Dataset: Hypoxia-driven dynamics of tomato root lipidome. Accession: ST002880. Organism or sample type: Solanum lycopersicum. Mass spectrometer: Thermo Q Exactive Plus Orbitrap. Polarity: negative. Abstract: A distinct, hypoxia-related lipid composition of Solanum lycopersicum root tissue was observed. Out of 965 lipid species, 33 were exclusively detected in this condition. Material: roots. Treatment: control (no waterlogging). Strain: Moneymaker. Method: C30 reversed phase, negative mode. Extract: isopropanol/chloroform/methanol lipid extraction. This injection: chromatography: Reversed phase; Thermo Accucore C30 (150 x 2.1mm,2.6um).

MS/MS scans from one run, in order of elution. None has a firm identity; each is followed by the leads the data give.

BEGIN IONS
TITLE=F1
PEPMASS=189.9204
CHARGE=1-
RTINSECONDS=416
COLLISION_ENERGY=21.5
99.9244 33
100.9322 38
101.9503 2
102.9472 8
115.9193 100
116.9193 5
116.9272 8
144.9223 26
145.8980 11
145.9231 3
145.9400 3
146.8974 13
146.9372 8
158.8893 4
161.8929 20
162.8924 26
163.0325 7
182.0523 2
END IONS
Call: Likely inorganic or metal-containing ion. Confidence 0.80.

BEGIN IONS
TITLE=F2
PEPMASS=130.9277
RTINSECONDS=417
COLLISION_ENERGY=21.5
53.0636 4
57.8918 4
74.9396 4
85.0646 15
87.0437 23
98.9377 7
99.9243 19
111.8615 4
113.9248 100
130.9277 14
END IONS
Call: Likely inorganic or metal-containing ion. Confidence 0.80. The spectrum may be mixed.

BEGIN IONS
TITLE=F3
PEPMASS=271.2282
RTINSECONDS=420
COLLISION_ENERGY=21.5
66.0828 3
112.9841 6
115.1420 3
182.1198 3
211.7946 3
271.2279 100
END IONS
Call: Tentative composition C16H31O3-. This scan alone may not settle the call.

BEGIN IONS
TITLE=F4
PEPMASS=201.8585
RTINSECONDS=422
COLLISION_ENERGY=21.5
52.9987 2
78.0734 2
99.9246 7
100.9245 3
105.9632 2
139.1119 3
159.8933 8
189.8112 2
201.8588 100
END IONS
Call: Likely inorganic or metal-containing ion. Confidence 0.80.

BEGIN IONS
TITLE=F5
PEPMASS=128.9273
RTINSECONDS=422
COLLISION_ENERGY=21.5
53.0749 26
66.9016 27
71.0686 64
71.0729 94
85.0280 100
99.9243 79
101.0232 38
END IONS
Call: Likely inorganic or metal-containing ion. This scan alone may not settle the call. Confidence 0.78. The spectrum may be mixed.

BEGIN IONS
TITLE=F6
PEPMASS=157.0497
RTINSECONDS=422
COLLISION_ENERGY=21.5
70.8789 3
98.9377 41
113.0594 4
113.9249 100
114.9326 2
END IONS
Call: Likely inorganic or metal-containing ion. Confidence 0.80. The spectrum may be mixed.

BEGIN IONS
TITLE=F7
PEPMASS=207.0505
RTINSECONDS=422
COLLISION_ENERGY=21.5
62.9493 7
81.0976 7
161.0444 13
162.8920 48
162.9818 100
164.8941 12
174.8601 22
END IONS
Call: Likely inorganic or metal-containing ion. Confidence 0.80. The spectrum may be mixed.

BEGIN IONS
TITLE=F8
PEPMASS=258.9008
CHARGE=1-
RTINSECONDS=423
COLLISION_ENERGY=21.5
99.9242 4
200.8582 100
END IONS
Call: Likely inorganic or metal-containing ion. This scan alone may not settle the call. Confidence 0.78.

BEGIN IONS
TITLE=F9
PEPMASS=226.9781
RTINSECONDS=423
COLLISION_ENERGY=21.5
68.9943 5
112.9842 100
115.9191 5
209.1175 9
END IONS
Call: Likely inorganic or metal-containing ion. This scan alone may not settle the call. Confidence 0.78.

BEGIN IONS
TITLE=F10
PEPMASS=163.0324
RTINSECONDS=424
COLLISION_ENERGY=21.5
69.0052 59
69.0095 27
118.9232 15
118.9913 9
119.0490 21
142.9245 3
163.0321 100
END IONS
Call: Likely inorganic or metal-containing ion. This scan alone may not settle the call. Confidence 0.78. The spectrum may be mixed.

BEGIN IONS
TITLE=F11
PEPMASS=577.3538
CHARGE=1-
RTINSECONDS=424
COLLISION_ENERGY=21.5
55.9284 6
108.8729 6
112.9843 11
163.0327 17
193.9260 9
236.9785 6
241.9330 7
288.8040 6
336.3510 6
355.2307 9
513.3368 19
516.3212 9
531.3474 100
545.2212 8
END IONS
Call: Tentative composition C36H49O6-. Confidence 0.54.
Peaks: 531.3474: C35H47O4- (loss of CH2O2); 513.3368: C35H45O3- (loss of CH2O2 + H2O)

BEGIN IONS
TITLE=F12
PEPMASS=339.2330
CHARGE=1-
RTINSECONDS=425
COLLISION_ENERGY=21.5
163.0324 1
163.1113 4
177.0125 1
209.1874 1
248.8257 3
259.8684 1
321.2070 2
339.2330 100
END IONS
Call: Ion formula C23H31O2-; adduct and structure open.

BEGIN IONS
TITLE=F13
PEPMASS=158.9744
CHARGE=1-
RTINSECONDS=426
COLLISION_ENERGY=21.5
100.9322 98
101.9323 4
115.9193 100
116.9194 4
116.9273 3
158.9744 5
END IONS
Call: Likely inorganic or metal-containing ion. Confidence 0.80.

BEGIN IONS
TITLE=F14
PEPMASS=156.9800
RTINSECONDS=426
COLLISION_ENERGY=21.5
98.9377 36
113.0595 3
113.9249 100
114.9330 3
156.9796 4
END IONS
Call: Likely inorganic or metal-containing ion. Confidence 0.80.

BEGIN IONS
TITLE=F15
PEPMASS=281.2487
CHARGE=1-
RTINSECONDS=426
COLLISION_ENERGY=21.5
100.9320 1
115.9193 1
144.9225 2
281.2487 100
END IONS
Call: Tentative composition C18H33O2-.

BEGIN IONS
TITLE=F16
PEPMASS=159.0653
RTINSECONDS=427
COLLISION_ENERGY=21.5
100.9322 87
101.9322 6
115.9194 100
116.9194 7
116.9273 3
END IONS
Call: Likely inorganic or metal-containing ion. Confidence 0.80. The spectrum may be mixed.

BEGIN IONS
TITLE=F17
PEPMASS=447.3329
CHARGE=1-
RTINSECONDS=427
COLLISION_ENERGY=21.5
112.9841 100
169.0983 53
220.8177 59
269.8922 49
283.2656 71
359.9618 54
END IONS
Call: Tentative composition C24H47O7-. Some main peaks are unassigned, so the spectrum may be mixed.

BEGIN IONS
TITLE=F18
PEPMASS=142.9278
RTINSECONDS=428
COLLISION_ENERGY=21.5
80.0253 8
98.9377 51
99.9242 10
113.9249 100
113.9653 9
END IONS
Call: Likely inorganic or metal-containing ion. Confidence 0.80.

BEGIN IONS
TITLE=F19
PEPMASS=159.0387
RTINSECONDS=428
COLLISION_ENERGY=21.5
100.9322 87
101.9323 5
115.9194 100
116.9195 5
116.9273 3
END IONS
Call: Likely inorganic or metal-containing ion. Confidence 0.80. The spectrum may be mixed.

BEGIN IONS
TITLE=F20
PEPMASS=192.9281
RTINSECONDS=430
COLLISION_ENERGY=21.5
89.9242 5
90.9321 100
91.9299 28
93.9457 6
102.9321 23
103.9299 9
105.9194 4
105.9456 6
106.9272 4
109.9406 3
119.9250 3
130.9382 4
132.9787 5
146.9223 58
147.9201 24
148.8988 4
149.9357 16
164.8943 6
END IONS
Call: Likely inorganic or metal-containing ion. Confidence 0.80.

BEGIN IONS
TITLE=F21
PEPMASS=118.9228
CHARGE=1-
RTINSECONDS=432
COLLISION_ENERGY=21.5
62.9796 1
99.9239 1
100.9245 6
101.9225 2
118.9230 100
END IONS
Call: Likely inorganic or metal-containing ion. Confidence 0.80.

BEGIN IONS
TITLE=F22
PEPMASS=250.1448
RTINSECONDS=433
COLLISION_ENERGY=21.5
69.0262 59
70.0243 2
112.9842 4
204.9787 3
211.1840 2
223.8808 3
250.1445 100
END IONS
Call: Likely inorganic or metal-containing ion. This scan alone may not settle the call. Confidence 0.78.

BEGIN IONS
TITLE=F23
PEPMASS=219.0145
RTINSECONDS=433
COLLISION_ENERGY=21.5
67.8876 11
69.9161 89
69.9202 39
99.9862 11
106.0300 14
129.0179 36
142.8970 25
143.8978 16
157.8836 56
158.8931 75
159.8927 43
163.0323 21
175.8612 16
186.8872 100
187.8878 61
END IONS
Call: Likely inorganic or metal-containing ion. Confidence 0.80. The spectrum may be mixed.

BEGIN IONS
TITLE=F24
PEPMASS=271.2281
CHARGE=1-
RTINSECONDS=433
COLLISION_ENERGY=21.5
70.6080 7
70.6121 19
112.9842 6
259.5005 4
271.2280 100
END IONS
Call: Tentative composition C16H31O3-. This scan alone may not settle the call.

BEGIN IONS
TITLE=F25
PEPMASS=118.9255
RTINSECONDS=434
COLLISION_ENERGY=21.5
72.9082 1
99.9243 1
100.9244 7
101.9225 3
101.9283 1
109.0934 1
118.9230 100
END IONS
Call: Likely inorganic or metal-containing ion. Confidence 0.80.
